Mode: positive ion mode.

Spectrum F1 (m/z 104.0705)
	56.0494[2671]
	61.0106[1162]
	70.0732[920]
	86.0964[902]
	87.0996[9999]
Ion C4H10NO2+, likely [M+H]+ of C4H9NO2; structure open. Much of the strong signal is not assigned to this ion. The spectrum may be mixed. Observed at 13.2 min. Energy setting: 50.

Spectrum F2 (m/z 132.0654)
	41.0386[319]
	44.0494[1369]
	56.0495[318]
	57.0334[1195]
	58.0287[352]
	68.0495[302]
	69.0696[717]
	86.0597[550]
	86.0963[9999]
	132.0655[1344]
Composition C5H10NO3+; not identified further. Much of the strong signal is not assigned to this ion. The spectrum may be mixed. Observed at 13.2 min. Energy setting: 50.

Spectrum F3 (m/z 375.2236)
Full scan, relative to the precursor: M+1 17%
	53.0600[830]
	55.0541[949] <C4H7+>
	55.9929[760]
	72.0807[8202] <C4H10N+>
	84.0444[1533] <C4H6NO+>
	84.0807[9999] <C5H10N+>
	102.0551[1255] <C4H8NO2+>
	129.1018[3796] <C6H13N2O+>
	130.0861[1998] <C6H12NO2+>
	147.1130[2390] <C6H15N2O2+>
	201.1230[1864] <C9H17N2O3+>
	240.1344[1005] <C11H18N3O3+>
	258.1451[1727] <C11H20N3O4+>
	263.2244[794]
Tentatively glutamylvalyllysine, CC(C)C(NC(=O)C(N)CCC(=O)O)C(=O)NC(CCCCN)C(=O)O or a related isomer (C16H30N4O6, [M+H]+). Class: Polypeptides. Observed at 13.2 min. Energy setting: 50.
Structure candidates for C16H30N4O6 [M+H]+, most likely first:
glutamylvalyllysine, CC(C)C(NC(=O)C(N)CCC(=O)O)C(=O)NC(CCCCN)C(=O)O, p=0.34
other, p=0.66

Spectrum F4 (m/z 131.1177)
	41.0384[835] <C3H5+ loss of C3H10N2O>
	44.0494[937] <C2H6N+ loss of C4H9NO>
	46.0288[2253] <CH4NO+ loss of C5H11N>
	58.0287[2098] <C2H4NO+ loss of C4H11N>
	60.0555[1929]
	69.0698[5351] <C5H9+ loss of CH6N2O>
	72.0808[4736] <C4H10N+ loss of C2H5NO>
	72.0853[908]
	84.0808[2661] <C5H10N+ loss of CH5NO>
	85.0839[9999]
	86.0962[7973] <C5H12N+ loss of CH3NO>
	95.9298[698]
	103.0544[1237]
	114.0909[4187] <C6H12NO+ loss of NH3>
	114.1015[727]
	131.1174[1806] <C6H15N2O+ (precursor)>
Ion C6H15N2O+, likely [M+H]+ of C6H14N2O; structure open. Class: Carboxylic acids and derivatives. Observed at 13.2 min. Energy setting: 50.
Structure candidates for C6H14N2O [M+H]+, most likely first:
N-(5-aminopentyl)formamide, NCCCCCNC=O, p=0.45
other, p=0.55

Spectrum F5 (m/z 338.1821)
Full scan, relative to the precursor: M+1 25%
	60.0554[1186]
	60.0663[680]
	70.0650[9999] <C4H8N+>
	104.9033[618]
	112.0867[661] <C5H10N3+>
	136.0754[1251] <C8H10NO+>
	175.1190[2076] <C6H15N4O2+>
	321.1562[704] <C15H21N4O4+ loss of NH3>
	338.1831[788] <C15H24N5O4+ (precursor)>
Tentatively Arginyltyrosine, N=C(N)NCCCC(N)C(=O)NC(Cc1ccc(O)cc1)C(=O)O or a related isomer (C15H23N5O4, [M+H]+). Class: Carboxylic acids and derivatives. Observed at 13.2 min. Energy setting: 50.
Structure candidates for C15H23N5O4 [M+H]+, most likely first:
Arginyltyrosine, N=C(N)NCCCC(N)C(=O)NC(Cc1ccc(O)cc1)C(=O)O, p=0.17
Kyotorphin, N=C(N)NCCCC(NC(=O)C(N)Cc1ccc(O)cc1)C(=O)O, p=0.10
other, p=0.73

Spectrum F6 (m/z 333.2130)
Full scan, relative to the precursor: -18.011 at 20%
	58.0651[2641] <C3H8N+>
	60.0444[1514] <C2H6NO+>
	72.0808[3562] <C4H10N+>
	84.0806[9999] <C5H10N+>
	91.0542[5146] <C7H7+>
	92.0578[2457]
	129.1023[6948] <C6H13N2O+>
	130.0861[1698] <C6H12NO2+>
	147.1120[1048] <C6H15N2O2+>
	216.1340[809] <C9H18N3O3+>
	234.1451[1355] <C9H20N3O4+ loss of C5H9NO>
	241.2722[1187]
	281.8995[764]
Tentatively valylseryllysine, CC(C)C(N)C(=O)NC(CO)C(=O)NC(CCCCN)C(=O)O or a related isomer (C14H28N4O5, [M+H]+). Class: Polypeptides. Observed at 13.2 min. Energy setting: 50.
Structure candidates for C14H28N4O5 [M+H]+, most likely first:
valylseryllysine, CC(C)C(N)C(=O)NC(CO)C(=O)NC(CCCCN)C(=O)O, p=0.30
serylvalyllysine, CC(C)C(NC(=O)C(N)CO)C(=O)NC(CCCCN)C(=O)O, p=0.08
other, p=0.62

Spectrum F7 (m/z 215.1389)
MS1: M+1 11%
	70.0651[9999] <C4H8N+>
Likely H-Pro-Val-OH, CC(C)C(NC(=O)C1CCCN1)C(=O)O or a close isomer (C10H18N2O3, [M+H]+). Observed at 13.2 min. Energy setting: 50.
Structure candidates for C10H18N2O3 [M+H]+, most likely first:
H-Pro-Val-OH, CC(C)C(NC(=O)C1CCCN1)C(=O)O, p=0.77
other, p=0.23

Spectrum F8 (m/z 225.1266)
	58.0652[5131] <C3H8N+>
	68.0496[1875] <C4H6N+>
	70.0650[3474] <C4H8N+>
	84.0806[9999] <C5H10N+>
	110.0720[3808]
	153.1402[2261]
Composition C8H21N2O3S+; not identified further. A better scan would help confirm this. Observed at 13.3 min. Energy setting: 50.
Structure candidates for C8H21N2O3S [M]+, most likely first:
3-aminopropyl-dimethyl-(3-sulfopropyl)azanium, C[N+](C)(CCCN)CCCS(=O)(=O)O, p=0.30
other, p=0.70

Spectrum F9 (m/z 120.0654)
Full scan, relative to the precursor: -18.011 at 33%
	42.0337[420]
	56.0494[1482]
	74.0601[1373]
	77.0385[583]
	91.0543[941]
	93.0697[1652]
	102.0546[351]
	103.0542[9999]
Composition C4H10NO3+; not identified further. Observed at 13.3 min. Energy setting: 50.

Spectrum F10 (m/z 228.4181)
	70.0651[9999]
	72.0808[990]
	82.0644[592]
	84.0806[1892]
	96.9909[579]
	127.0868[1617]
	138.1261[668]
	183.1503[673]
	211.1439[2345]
Unknown. The spectrum may be mixed. Observed at 13.3 min. Energy setting: 50.

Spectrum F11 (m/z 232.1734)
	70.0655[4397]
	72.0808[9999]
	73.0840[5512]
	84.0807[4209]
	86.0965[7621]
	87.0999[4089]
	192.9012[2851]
Tentatively ValylIsoleucine, CCC(C)C(NC(=O)C(N)C(C)C)C(=O)O or a related isomer (C11H22N2O3, [M+H]+). Class: Carboxylic acids and derivatives. The selected precursor is its M+1 isotope peak. Observed at 13.3 min. Energy setting: 50.

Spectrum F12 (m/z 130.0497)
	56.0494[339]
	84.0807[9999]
Best ion formula, uncertain: C5H8NO3+. Much of the strong signal is not assigned to this ion. The spectrum may be mixed. Observed at 13.3 min. Energy setting: 50.

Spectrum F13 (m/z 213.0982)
	58.0651[619] <C3H8N+>
	70.0651[537] <C4H8N+>
	72.0805[356]
	83.0603[1095] <C4H7N2+>
	93.0447[772] <C5H5N2+>
	110.0712[9999] <C5H8N3+>
	112.1124[414]
Tentatively Histidylglycine, NC(Cc1c[nH]cn1)C(=O)NCC(=O)O or a related isomer (C8H12N4O3, [M+H]+). Observed at 13.3 min. Energy setting: 50.
Structure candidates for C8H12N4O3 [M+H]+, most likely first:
Histidylglycine, NC(Cc1c[nH]cn1)C(=O)NCC(=O)O, p=0.70
other, p=0.30

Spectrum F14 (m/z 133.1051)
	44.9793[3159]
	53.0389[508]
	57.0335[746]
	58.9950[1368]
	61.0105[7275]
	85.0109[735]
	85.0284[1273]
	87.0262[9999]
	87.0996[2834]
Composition C6H14NO2+; not identified further. The selected precursor is its M+1 isotope peak. Observed at 13.3 min. Energy setting: 50.

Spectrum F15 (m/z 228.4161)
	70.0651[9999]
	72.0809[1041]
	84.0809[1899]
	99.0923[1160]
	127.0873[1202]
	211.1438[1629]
Unknown. The spectrum may be mixed. Observed at 13.3 min. Energy setting: 50.

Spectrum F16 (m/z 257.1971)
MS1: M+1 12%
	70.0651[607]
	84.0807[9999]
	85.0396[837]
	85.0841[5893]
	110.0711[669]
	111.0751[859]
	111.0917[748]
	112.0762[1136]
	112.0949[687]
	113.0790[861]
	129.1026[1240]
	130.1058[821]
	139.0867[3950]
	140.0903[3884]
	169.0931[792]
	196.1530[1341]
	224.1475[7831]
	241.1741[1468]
Composition C12H25N4O2+; not identified further. A better scan would help confirm this. Much of the strong signal is not assigned to this ion. Observed at 13.3 min. Energy setting: 50.

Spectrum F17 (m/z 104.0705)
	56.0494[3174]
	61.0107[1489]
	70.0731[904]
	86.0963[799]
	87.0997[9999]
Ion C4H10NO2+, likely [M+H]+ of C4H9NO2; structure open. Much of the strong signal is not assigned to this ion. The spectrum may be mixed. Observed at 13.3 min. Energy setting: 50.

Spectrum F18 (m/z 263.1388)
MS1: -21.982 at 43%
	70.0651[9999] <C4H8N+>
	87.0781[392]
	157.9772[386]
	158.8354[424]
Ion C14H19N2O3+, likely [M+H]+ of C14H18N2O3; structure open. Observed at 13.3 min. Energy setting: 50.
Structure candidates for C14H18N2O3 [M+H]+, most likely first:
Prolylyphenylalanine, O=C(O)C(Cc1ccccc1)NC(=O)C1CCCN1, p=0.29
other, p=0.71

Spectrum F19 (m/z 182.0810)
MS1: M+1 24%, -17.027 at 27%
	45.0104[3288]
	91.0540[3894] <C7H7+ loss of C2H5NO3>
	123.0444[5122] <C7H7O2+ loss of C2H5NO>
	136.0758[9999] <C8H10NO+ loss of CH2O2>
Ion C9H12NO3+, likely [M+H]+ of C9H11NO3; structure open. Observed at 13.3 min. Energy setting: 50.
Structure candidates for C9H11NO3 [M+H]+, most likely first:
3-Hydroxyphenylalanine, NC(Cc1cccc(O)c1)C(=O)O, p=0.30
Tyrosine, NC(Cc1ccc(O)cc1)C(=O)O, p=0.05
o-Tyrosine, NC(Cc1ccccc1O)C(=O)O, p=0.04
other, p=0.61

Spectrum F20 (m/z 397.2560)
	70.0652[2719] <C4H8N+>
	84.0808[6679] <C5H10N+>
	110.0712[9999] <C5H8N3+>
	123.0325[1107]
	129.1024[1893] <C6H13N2O+>
	156.0764[1931] <C6H10N3O2+>
	219.1987[980]
	307.0167[1098]
	362.2552[1110]
Tentatively CC(C)CC(NC(=O)C(N)CCCCN)C(=O)NC(Cc1cnc[nH]1)C(=O)O or a related isomer (C18H32N6O4, [M+H]+). Observed at 13.3 min. Energy setting: 50.
Structure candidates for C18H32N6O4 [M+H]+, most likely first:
CC(C)CC(NC(=O)C(N)CCCCN)C(=O)NC(Cc1cnc[nH]1)C(=O)O, p=0.07
CCC(C)C(NC(=O)C(N)CCCCN)C(=O)NC(Cc1cnc[nH]1)C(=O)O, p=0.07
other, p=0.86

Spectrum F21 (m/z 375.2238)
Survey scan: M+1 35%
	55.0542[497] <C4H7+>
	70.0650[338]
	72.0807[3811] <C4H10N+>
	84.0445[594] <C4H6NO+>
	84.0807[9999] <C5H10N+>
	102.0553[351]
	129.1021[7480] <C6H13N2O+>
	130.0862[783] <C6H12NO2+>
	147.1131[573] <C6H15N2O2+>
	276.1558[731] <C11H22N3O5+ loss of C5H9NO>
Ion C16H31N4O6+, likely [M+H]+ of C16H30N4O6; structure open. Observed at 13.3 min. Energy setting: 50.
Structure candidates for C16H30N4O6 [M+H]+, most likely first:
Lys-Glu-Val, CC(C)C(NC(=O)C(CCC(=O)O)NC(=O)C(N)CCCCN)C(=O)O, p=0.30
Glu-Lys-Val, CC(C)C(NC(=O)C(CCCCN)NC(=O)C(N)CCC(=O)O)C(=O)O, p=0.04
other, p=0.66

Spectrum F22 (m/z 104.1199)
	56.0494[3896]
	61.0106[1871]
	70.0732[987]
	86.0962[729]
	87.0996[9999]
No confident match or formula. The spectrum may be mixed. Observed at 13.3 min. Energy setting: 50.

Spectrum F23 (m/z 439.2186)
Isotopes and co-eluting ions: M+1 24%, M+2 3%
	70.0650[1385] <C4H8N+>
	84.0445[1460] <C4H6NO+>
	84.0808[8783] <C5H10N+>
	85.0842[2859]
	91.0545[1977] <C7H7+>
	119.0492[1286] <C8H7O+>
	120.0528[1104]
	129.1022[2600] <C6H13N2O+>
	130.0863[2893] <C6H12NO2+>
	131.0900[1114]
	136.0756[9999] <C8H10NO+>
	137.0791[4956]
	147.1130[1804] <C6H15N2O2+>
	258.1447[1183] <C11H20N3O4+>
	266.1245[1433]
	393.1886[870]
	409.8232[938]
Ion C20H31N4O7+, likely [M+H]+ of C20H30N4O7; structure open. Observed at 13.3 min. Energy setting: 50.
Structure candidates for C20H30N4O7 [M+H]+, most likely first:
Tyr-Glu-Lys, NCCCCC(NC(=O)C(CCC(=O)O)NC(=O)C(N)Cc1ccc(O)cc1)C(=O)O, p=0.30
other, p=0.70

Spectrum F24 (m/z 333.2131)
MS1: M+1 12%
	55.0541[940] <C4H7+>
	58.0651[366]
	60.0443[1311] <C2H6NO+>
	72.0807[7319] <C4H10N+>
	84.0806[9999] <C5H10N+>
	91.0543[1322] <C7H7+>
	92.0576[336]
	101.1074[392]
	129.1021[4460] <C6H13N2O+>
	130.0862[3520] <C6H12NO2+>
	147.1126[2676] <C6H15N2O2+>
	159.1123[785] <C7H15N2O2+>
	199.1074[312]
	216.1333[793] <C9H18N3O3+>
	234.1452[3325] <C9H20N3O4+ loss of C5H9NO>
	333.2151[387] <C14H29N4O5+ (precursor)>
Tentatively valylseryllysine, CC(C)C(N)C(=O)NC(CO)C(=O)NC(CCCCN)C(=O)O or a related isomer (C14H28N4O5, [M+H]+). Class: Polypeptides. Observed at 13.3 min. Energy setting: 50.
Structure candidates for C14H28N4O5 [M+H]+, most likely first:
valylseryllysine, CC(C)C(N)C(=O)NC(CO)C(=O)NC(CCCCN)C(=O)O, p=0.60
other, p=0.40

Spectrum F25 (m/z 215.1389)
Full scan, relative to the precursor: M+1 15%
	70.0650[9999] <C4H8N+>
Likely H-Pro-Val-OH, CC(C)C(NC(=O)C1CCCN1)C(=O)O or a close isomer (C10H18N2O3, [M+H]+). Class: Carboxylic acids and derivatives. Observed at 13.3 min. Energy setting: 50.
Structure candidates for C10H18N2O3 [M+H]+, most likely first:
H-Pro-Val-OH, CC(C)C(NC(=O)C1CCCN1)C(=O)O, p=0.77
other, p=0.23

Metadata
Organism: Escherichia coli
Acquired on: Thermo Orbitrap Exploris 240
Dose: 4x MIC
Material: culture supernatant
Strain: clinical isolate
Time: 4 h
Title: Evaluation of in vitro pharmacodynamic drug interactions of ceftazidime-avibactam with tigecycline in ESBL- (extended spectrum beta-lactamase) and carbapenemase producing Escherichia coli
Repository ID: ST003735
